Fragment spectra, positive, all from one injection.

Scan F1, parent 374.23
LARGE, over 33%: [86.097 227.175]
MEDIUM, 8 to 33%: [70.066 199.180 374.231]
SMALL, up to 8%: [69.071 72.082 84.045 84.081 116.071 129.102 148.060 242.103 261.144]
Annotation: Low-mass fragments fit 148.060 C5H10NO4+, 86.097 C5H12N+. Possible markers: 86.097 (leucine or isoleucine immonium). Elutes at 1.5 min.

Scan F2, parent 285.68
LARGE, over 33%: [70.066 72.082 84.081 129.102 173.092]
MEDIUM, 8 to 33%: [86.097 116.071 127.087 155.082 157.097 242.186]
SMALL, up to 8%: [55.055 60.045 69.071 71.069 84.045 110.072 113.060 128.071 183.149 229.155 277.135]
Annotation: No confident match or formula. Elutes at 1.6 min.

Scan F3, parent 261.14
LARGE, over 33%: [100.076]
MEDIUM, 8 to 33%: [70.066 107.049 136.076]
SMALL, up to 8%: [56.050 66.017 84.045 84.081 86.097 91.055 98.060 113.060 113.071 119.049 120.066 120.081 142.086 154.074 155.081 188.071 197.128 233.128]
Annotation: Low-mass fragments fit 100.076 C5H10NO+, 98.060 C5H8NO+, 86.097 C5H12N+. Elutes at 1.5 min.

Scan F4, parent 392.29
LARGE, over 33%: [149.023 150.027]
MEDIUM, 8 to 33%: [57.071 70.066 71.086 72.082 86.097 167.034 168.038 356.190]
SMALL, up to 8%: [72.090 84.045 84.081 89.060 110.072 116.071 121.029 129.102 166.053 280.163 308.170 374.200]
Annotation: Low-mass fragments fit 116.071 C5H10NO2+, 110.072 C5H8N3+, 84.081 C5H10N+. Elutes at 1.6 min.

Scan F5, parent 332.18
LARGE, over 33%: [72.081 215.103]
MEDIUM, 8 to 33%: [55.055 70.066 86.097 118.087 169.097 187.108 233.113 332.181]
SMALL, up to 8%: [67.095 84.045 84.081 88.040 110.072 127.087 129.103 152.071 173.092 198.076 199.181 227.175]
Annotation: Low-mass fragments fit 169.097 C8H13N2O2+, 118.087 C5H12NO2+. Elutes at 1.5 min.

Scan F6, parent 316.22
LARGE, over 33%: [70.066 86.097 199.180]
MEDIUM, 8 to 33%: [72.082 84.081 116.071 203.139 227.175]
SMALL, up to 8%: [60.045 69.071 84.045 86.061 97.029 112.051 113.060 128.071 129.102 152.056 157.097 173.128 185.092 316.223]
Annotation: Low-mass fragments fit 116.071 C5H10NO2+, 112.051 C4H6N3O+, 86.097 C5H12N+, 84.081 C5H10N+. Possible markers: 86.097 (leucine or isoleucine immonium). Elutes at 1.6 min.

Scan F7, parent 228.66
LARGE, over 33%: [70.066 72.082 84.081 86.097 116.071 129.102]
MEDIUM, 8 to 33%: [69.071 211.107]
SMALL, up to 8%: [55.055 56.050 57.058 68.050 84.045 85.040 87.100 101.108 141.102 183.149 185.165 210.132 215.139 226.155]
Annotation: Unknown. Elutes at 1.5 min.

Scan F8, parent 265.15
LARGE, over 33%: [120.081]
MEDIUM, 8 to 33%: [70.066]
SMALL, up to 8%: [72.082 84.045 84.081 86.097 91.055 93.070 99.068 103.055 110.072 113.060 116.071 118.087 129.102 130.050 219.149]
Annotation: Low-mass fragments fit 120.081 C8H10N+, 116.071 C5H10NO2+, 86.097 C5H12N+. Possible markers: 120.081 (phenylalanine immonium). Elutes at 1.6 min.

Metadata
Species: Penicillium viridicatum
MS platform: Q Exactive Plus
Preparation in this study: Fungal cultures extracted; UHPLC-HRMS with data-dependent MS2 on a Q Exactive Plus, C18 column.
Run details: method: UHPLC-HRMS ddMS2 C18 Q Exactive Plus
Data set: environmental fungi dataset 01
Accession: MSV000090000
